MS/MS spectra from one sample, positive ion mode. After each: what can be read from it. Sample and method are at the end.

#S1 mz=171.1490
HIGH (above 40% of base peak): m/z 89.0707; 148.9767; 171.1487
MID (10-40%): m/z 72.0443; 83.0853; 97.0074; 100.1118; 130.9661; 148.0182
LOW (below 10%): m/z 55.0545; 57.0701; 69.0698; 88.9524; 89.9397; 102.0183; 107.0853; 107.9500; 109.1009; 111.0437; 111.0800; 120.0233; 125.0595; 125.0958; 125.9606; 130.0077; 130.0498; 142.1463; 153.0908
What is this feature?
C9H19N2O+; most likely C9H18N2O as [M+H]+. No structure assigned. Retention time: 4.3 min.

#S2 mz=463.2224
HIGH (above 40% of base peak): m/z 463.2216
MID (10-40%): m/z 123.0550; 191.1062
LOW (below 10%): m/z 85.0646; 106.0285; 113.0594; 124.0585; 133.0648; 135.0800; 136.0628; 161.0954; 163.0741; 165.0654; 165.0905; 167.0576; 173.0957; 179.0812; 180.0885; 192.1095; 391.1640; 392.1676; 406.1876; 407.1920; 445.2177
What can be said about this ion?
C27H31N2O5+; most likely C27H31N2O5 as [M]+. No structure assigned. Likely class: Benzene and substituted derivatives. Retention time: 4.4 min.
Peak formulas, by exact mass: 106.0285 C6H4NO+ | 123.0550 C6H7N2O+ | 135.0800 C9H11O+ | 136.0628 C7H8N2O+• | 173.0957 C12H13O+ | 179.0812 C9H11N2O2+ | 191.1062 C12H15O2+ | 391.1640 C23H23N2O4+ loss of C4H8O | 406.1876 C24H26N2O4+• | 463.2216 precursor
Ranked candidates for C27H31N2O5 [M]+: CC(C)(c1ccc(OCC(O)C[n+]2cccc(C(N)=O)c2)cc1)c1ccc(OCC2CO2)cc1 (in silico): 0.13 | none of these: 0.87

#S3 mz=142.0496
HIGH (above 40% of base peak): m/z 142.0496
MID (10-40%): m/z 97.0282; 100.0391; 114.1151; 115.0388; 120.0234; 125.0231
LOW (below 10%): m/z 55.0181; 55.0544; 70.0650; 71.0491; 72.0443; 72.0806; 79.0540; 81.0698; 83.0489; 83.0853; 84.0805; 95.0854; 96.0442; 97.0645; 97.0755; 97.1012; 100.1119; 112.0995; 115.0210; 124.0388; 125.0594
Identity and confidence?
Tentative composition C6H8NO3+. This scan alone may not settle the call. Retention time: 4.3 min.
Peak formulas, by exact mass: 55.0181 C3H3O+ loss of C3H5NO2 | 55.0544 C4H7+ loss of C2HNO3 | 70.0650 C4H8N+ loss of C2O3 | 71.0491 C4H7O+ loss of C2HNO2 | 72.0443 C3H6NO+ loss of C3H2O2 | 83.0489 C5H7O+ loss of CHNO2 | 96.0442 C5H6NO+ loss of CH2O2 | 97.0282 C5H5O2+ loss of CH3NO | 100.0391 C4H6NO2+ loss of C2H2O | 115.0388 C5H7O3+ loss of HCN | 124.0388 C6H6NO2+ loss of H2O | 125.0231 C6H5O3+ loss of NH3 | 142.0496 precursor

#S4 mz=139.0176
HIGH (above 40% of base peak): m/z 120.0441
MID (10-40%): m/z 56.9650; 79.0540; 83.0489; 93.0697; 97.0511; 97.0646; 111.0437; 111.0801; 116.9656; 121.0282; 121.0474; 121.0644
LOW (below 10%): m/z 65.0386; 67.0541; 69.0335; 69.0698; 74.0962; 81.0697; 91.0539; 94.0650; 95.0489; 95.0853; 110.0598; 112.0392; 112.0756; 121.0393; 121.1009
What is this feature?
Likely calcium adduct ion: CaC4H7N2O+. This scan alone may not settle the call. Retention time: 4.5 min.

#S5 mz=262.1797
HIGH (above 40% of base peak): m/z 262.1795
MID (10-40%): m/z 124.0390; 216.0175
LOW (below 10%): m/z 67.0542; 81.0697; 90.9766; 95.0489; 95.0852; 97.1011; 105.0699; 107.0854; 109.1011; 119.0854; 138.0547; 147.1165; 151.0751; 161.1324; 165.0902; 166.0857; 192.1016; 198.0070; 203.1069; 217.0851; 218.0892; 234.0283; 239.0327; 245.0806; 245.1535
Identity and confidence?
C16H24NO2+; most likely C16H23NO2 as [M+H]+. No structure assigned. This scan alone may not settle the call. Retention time: 4.7 min.
Peak formulas, by exact mass: 67.0542 C5H7+ loss of C11H17NO2 | 81.0697 C6H9+ loss of C10H15NO2 | 95.0489 C6H7O+ loss of C10H17NO | 95.0852 C7H11+ loss of C9H13NO2 | 97.1011 C7H13+ loss of C9H11NO2 | 105.0699 C8H9+ loss of C8H15NO2 | 107.0854 C8H11+ loss of C8H13NO2 | 109.1011 C8H13+ loss of C8H11NO2 | 119.0854 C9H11+ loss of C7H13NO2 | 124.0390 C6H6NO2+ loss of C10H18 | 138.0547 C7H8NO2+ loss of C9H16 | 147.1165 C11H15+ loss of C5H9NO2 | 151.0751 C9H11O2+ loss of C7H13N | 161.1324 C12H17+ loss of C4H7NO2 | 165.0902 C10H13O2+ loss of C6H11N | 166.0857 C9H12NO2+ loss of C7H12 | 192.1016 C11H14NO2+ loss of C5H10 | 203.1069 C13H15O2+ loss of C3H9N | 245.1535 C16H21O2+ loss of NH3 | 262.1795 precursor

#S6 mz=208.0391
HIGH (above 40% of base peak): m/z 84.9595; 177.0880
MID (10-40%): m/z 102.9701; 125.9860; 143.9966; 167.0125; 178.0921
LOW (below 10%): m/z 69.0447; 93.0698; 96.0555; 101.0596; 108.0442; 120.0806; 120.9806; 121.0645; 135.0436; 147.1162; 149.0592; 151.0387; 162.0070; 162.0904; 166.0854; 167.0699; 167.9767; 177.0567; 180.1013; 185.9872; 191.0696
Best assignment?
Fragments with one fitting formula: 96.0555 C4H6N3+, 69.0447 C3H5N2+. Retention time: 4.5 min.

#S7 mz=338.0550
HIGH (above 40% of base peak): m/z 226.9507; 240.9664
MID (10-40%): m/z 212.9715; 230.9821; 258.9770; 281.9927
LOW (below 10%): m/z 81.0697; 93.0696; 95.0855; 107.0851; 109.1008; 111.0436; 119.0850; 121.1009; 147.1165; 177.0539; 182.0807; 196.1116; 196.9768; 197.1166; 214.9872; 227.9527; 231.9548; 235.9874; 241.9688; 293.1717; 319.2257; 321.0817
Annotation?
Reads as inorganic or metal-containing ion. Retention time: 4.8 min.

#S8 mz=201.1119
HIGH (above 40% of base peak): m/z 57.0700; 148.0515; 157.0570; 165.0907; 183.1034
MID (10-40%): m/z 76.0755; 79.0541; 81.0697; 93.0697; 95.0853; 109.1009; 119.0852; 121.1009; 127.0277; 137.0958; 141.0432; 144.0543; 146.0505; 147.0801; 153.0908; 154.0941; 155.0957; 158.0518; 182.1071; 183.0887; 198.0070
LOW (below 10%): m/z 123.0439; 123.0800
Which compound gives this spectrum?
C10H17O4+; most likely C10H16O4 as [M+H]+. No structure assigned. Retention time: 4.3 min.

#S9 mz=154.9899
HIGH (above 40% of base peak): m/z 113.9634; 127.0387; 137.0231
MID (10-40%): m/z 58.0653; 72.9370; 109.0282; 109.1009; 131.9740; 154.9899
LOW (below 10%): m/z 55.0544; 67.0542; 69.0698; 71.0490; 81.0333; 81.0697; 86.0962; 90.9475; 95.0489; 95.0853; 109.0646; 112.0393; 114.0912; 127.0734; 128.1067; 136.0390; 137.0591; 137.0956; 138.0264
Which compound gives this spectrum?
Likely iron adduct ion: FeC4H7N2O+. This scan alone may not settle the call. Retention time: 4.3 min.

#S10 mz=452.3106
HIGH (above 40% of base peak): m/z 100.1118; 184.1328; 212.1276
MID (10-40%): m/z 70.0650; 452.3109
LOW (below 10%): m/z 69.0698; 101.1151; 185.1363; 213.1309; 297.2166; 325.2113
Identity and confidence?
C24H42N3O5+; most likely C24H41N3O5 as [M+H]+. No structure assigned. Likely class: Peptidomimetics. Retention time: 4.6 min.
Peak formulas, by exact mass: 70.0650 C4H8N+ | 100.1118 C6H14N+ | 184.1328 C10H18NO2+ | 212.1276 C11H18NO3+ | 452.3109 precursor

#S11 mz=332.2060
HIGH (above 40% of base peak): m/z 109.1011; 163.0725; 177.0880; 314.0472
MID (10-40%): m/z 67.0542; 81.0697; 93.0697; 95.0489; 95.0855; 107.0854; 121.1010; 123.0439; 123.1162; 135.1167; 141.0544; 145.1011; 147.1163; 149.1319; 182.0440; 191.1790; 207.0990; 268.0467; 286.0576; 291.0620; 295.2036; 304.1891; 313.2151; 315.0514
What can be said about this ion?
C16H30NO6+; most likely C16H26O6 as [M+NH4]+. No structure assigned. This scan alone may not settle the call. Retention time: 4.7 min.
Peak formulas, by exact mass: 67.0542 C5H7+ | 81.0697 C6H9+ | 93.0697 C7H9+ | 95.0489 C6H7O+ | 95.0855 C7H11+ | 107.0854 C8H11+ | 109.1011 C8H13+ | 121.1010 C9H13+ | 123.0439 C7H7O2+ | 123.1162 C9H15+ | 135.1167 C10H15+ loss of C6H15NO6 | 141.0544 C7H9O3+ loss of C9H21NO3 | 145.1011 C11H13+ loss of C5H17NO6 | 147.1163 C11H15+ loss of C5H15NO6 | 149.1319 C11H17+ loss of C5H13NO6 | 182.0440 C8H8NO4+ loss of C8H22O2 | 191.1790 C14H23+ loss of C2H7NO6

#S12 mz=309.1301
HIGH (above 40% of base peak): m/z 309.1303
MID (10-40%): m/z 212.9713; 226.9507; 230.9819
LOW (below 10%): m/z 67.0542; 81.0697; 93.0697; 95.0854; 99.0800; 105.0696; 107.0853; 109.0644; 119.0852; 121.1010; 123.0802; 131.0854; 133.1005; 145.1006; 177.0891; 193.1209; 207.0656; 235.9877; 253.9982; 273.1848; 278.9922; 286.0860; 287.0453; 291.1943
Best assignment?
Tentative composition C14H22NaO6+. This scan alone may not settle the call. Retention time: 4.3 min.

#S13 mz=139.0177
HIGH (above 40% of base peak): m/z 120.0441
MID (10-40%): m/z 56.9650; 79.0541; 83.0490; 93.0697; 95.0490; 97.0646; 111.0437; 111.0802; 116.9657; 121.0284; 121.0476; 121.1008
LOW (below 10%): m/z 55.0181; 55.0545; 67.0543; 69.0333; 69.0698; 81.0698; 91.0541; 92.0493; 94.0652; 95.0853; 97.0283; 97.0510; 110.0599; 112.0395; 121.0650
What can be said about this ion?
Likely calcium adduct ion: CaC4H7N2O+. This scan alone may not settle the call. Retention time: 4.3 min.

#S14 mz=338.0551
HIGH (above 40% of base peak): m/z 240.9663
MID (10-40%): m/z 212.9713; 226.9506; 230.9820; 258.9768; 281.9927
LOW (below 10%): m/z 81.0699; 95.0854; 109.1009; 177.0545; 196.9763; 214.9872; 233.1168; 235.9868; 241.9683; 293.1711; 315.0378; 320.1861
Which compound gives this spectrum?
Reads as inorganic or metal-containing ion. Retention time: 4.6 min.

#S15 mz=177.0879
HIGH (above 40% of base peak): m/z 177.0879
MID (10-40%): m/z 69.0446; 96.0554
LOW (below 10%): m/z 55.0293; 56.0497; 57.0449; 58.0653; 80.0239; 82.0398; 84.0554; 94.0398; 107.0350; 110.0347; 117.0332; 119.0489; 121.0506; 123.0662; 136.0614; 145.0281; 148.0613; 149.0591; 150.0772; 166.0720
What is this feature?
C7H9N6+; most likely C7H8N6 as [M+H]+. No structure assigned. Retention time: 4.3 min.
Peak formulas, by exact mass: 55.0293 C2H3N2+ loss of C5H6N4 | 56.0497 C3H6N+ loss of C4H3N5 | 57.0449 C2H5N2+ loss of C5H4N4 | 69.0446 C3H5N2+ loss of C4H4N4 | 80.0239 C3H2N3+ loss of C4H7N3 | 82.0398 C3H4N3+ loss of C4H5N3 | 84.0554 C3H6N3+ loss of C4H3N3 | 94.0398 C4H4N3+ loss of C3H5N3 | 96.0554 C4H6N3+ loss of C3H3N3 | 121.0506 C5H5N4+ loss of C2H4N2 | 123.0662 C5H7N4+ loss of C2H2N2 | 136.0614 C5H6N5+ loss of C2H3N | 148.0613 C6H6N5+ loss of CH3N | 150.0772 C6H8N5+ loss of HCN | 177.0879 precursor

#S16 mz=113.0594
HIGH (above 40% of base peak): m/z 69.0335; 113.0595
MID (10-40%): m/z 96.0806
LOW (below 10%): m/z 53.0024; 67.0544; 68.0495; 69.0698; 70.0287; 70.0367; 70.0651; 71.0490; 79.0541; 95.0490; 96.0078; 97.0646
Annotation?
[M+H-H2O]+ of C6H10O3; best candidate, uncertain: (Hydroxyethyl)methacrylate, C=C(C)C(=O)OCCO. Retention time: 4.5 min.
Peak formulas, by exact mass: 67.0544 C5H7+ loss of CH2O2 | 69.0335 C4H5O+ loss of C2H4O | 69.0698 C5H9+ loss of CO2 | 113.0595 precursor
Ranked candidates for C6H10O3 [M+H-H2O]+: (Hydroxyethyl)methacrylate, C=C(C)C(=O)OCCO: 0.67 | none of these: 0.33

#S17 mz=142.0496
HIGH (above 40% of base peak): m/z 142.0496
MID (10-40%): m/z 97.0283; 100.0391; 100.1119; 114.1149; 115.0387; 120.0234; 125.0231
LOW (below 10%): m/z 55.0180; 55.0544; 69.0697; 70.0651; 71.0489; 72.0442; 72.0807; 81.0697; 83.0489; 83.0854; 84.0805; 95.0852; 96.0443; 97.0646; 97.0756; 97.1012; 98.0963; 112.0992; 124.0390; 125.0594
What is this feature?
Tentative composition C6H8NO3+. This scan alone may not settle the call. Retention time: 4.5 min.
Peak formulas, by exact mass: 55.0180 C3H3O+ loss of C3H5NO2 | 55.0544 C4H7+ loss of C2HNO3 | 70.0651 C4H8N+ loss of C2O3 | 71.0489 C4H7O+ loss of C2HNO2 | 72.0442 C3H6NO+ loss of C3H2O2 | 83.0489 C5H7O+ loss of CHNO2 | 96.0443 C5H6NO+ loss of CH2O2 | 97.0283 C5H5O2+ loss of CH3NO | 100.0391 C4H6NO2+ loss of C2H2O | 115.0387 C5H7O3+ loss of HCN | 124.0390 C6H6NO2+ loss of H2O | 125.0231 C6H5O3+ loss of NH3 | 142.0496 precursor

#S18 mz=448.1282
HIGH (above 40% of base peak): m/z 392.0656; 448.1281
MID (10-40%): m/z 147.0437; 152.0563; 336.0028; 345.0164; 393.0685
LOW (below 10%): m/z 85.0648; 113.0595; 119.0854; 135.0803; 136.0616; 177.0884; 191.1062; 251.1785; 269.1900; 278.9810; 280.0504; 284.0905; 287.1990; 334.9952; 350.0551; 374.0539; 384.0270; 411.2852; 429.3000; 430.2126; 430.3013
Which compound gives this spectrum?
Reads as metal adduct ion. Retention time: 4.8 min.

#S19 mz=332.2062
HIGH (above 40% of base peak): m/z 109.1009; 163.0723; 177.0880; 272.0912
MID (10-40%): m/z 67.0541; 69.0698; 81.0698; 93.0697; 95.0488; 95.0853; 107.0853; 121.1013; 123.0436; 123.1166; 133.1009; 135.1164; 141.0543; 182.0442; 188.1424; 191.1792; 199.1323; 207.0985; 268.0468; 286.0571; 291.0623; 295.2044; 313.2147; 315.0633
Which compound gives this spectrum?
Tentative composition C16H30NO6+. This scan alone may not settle the call. Retention time: 4.3 min.

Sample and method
MS platform: Q Exactive
Method: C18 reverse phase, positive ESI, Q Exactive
Run type: blank
Title: Chemical and Genetic Fungal Diversity
Accession: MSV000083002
